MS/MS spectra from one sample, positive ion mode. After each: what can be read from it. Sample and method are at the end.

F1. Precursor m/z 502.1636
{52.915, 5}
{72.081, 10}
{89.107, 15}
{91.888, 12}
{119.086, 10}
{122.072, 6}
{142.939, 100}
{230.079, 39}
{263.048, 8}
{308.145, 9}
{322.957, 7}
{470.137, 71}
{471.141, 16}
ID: Neutral losses: CH4O to 470.137. Fragments with one fitting formula: 119.086 C9H11+, 89.107 C4H13N2+, 72.081 C4H10N+. Observed at 289 s.

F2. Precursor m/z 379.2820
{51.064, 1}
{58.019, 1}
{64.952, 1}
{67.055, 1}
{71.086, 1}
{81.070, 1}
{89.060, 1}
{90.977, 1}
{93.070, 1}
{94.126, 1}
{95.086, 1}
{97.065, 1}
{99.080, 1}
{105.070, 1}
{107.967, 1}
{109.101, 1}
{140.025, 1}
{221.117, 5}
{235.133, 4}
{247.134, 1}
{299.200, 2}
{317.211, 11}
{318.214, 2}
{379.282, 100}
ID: Fragments with one fitting formula: 109.101 C8H13+, 105.070 C8H9+, 99.080 C6H11O+, 97.065 C6H9O+, 95.086 C7H11+, 93.070 C7H9+, 89.060 C4H9O2+, 81.070 C6H9+, 71.086 C5H11+, 67.055 C5H7+. Observed at 289 s.

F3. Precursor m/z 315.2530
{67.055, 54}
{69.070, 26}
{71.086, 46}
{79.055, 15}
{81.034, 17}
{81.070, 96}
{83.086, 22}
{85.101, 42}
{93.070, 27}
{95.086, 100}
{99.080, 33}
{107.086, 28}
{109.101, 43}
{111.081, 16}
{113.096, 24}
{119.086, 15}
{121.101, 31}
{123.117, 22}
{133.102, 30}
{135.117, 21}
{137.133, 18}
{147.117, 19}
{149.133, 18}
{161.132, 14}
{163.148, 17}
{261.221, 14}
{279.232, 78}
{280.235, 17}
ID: Likely formula C18H34O4 ([M+H]+, ion C18H35O4+). Likely class: Fatty Acyls. Estimated probability 0.93. Observed at 290 s.
Peaks: 67.055 = C5H7+ | 69.070 = C5H9+ | 71.086 = C5H11+ | 79.055 = C6H7+ | 81.034 = C5H5O+ | 81.070 = C6H9+ | 83.086 = C6H11+ | 85.101 = C6H13+ | 93.070 = C7H9+ | 95.086 = C7H11+ | 99.080 = C6H11O+ | 107.086 = C8H11+ | 109.101 = C8H13+ | 111.081 = C7H11O+ | 113.096 = C7H13O+ | 119.086 = C9H11+ | 121.101 = C9H13+ | 123.117 = C9H15+ | 133.102 = C10H13+ | 135.117 = C10H15+ | 137.133 = C10H17+ | 147.117 = C11H15+ | 149.133 = C11H17+ | 161.132 = C12H17+ | 163.148 = C12H19+ | 261.221 = C18H29O+ loss of 3 H2O | 279.232 = C18H31O2+ loss of 2 H2O

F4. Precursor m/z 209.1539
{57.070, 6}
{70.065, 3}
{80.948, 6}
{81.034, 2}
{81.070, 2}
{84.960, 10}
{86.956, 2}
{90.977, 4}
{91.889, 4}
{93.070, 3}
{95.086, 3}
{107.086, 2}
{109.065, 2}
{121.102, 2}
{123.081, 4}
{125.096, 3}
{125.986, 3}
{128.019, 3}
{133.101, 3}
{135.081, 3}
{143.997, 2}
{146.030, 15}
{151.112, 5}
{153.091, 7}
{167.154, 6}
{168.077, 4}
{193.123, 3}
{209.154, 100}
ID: Neutral losses: C4H8 to 153.091. Fragments with one fitting formula: 167.154 C10H19N2+, 151.112 C10H15O+, 135.081 C9H11O+, 133.101 C10H13+, 125.096 C8H13O+, 123.081 C8H11O+, 121.102 C9H13+, 109.065 C7H9O+, 107.086 C8H11+, 95.086 C7H11+, 93.070 C7H9+, 81.070 C6H9+, 81.034 C5H5O+, 57.070 C4H9+. Observed at 290 s.

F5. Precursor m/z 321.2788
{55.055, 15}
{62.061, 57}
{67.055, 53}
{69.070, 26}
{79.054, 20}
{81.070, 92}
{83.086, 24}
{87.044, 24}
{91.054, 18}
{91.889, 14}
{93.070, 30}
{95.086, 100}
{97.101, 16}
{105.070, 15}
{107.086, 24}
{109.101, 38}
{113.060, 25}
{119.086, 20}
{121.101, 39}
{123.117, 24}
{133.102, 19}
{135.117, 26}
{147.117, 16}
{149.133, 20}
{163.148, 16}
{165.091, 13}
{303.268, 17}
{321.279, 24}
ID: Tentatively the lipid FA 20:2;O methyl ester (C21H38O3, [M+H-H2O]+). Estimated probability 0.80. Observed at 290 s.
Peaks: 55.055 = C4H7+ | 67.055 = C5H7+ | 69.070 = C5H9+ | 79.054 = C6H7+ | 81.070 = C6H9+ | 83.086 = C6H11+ | 87.044 = C4H7O2+ | 91.054 = C7H7+ | 93.070 = C7H9+ | 95.086 = C7H11+ | 97.101 = C7H13+ | 105.070 = C8H9+ | 107.086 = C8H11+ | 109.101 = C8H13+ | 113.060 = C6H9O2+ | 119.086 = C9H11+ | 121.101 = C9H13+ | 123.117 = C9H15+ | 133.102 = C10H13+ | 135.117 = C10H15+ | 147.117 = C11H15+ | 149.133 = C11H17+ | 163.148 = C12H19+ | 165.091 = C10H13O2+ | 303.268 = C21H35O+ loss of H2O | 321.279 = C21H37O2+ (precursor)

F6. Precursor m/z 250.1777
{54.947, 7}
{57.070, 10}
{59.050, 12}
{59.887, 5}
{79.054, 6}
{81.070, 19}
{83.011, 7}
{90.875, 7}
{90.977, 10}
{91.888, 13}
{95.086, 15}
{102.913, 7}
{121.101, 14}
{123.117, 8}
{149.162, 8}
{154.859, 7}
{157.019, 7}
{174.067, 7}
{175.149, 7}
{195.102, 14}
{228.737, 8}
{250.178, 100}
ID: The ion is C13H25NNaO2+. This ion alone may not settle the call. Observed at 291 s.

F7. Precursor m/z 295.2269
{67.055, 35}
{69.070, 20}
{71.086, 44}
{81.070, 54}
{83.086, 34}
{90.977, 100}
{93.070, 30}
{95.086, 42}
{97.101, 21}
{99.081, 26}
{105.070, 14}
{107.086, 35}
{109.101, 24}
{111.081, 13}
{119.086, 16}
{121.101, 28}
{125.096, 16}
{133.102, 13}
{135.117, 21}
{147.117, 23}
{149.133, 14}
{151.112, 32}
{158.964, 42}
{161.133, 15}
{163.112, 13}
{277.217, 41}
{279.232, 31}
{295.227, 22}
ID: Likely formula C18H30O3 ([M+H]+, ion C18H31O3+). Estimated probability 0.84. Observed at 292 s.
Peaks: 67.055 = C5H7+ | 69.070 = C5H9+ | 71.086 = C5H11+ | 81.070 = C6H9+ | 83.086 = C6H11+ | 93.070 = C7H9+ | 95.086 = C7H11+ | 97.101 = C7H13+ | 99.081 = C6H11O+ | 105.070 = C8H9+ | 107.086 = C8H11+ | 109.101 = C8H13+ | 111.081 = C7H11O+ | 119.086 = C9H11+ | 121.101 = C9H13+ | 125.096 = C8H13O+ | 133.102 = C10H13+ | 135.117 = C10H15+ | 147.117 = C11H15+ | 149.133 = C11H17+ | 151.112 = C10H15O+ | 161.133 = C12H17+ | 163.112 = C11H15O+ | 277.217 = C18H29O2+ loss of H2O | 295.227 = C18H31O3+ (precursor)

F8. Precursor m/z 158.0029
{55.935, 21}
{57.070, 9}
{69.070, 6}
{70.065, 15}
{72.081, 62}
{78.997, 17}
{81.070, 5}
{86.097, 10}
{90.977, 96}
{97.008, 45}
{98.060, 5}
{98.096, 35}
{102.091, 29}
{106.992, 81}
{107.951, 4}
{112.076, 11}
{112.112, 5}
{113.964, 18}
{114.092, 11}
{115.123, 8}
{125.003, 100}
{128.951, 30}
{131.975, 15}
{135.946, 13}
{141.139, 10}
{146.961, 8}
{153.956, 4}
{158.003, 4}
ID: Unknown. Observed at 293 s.
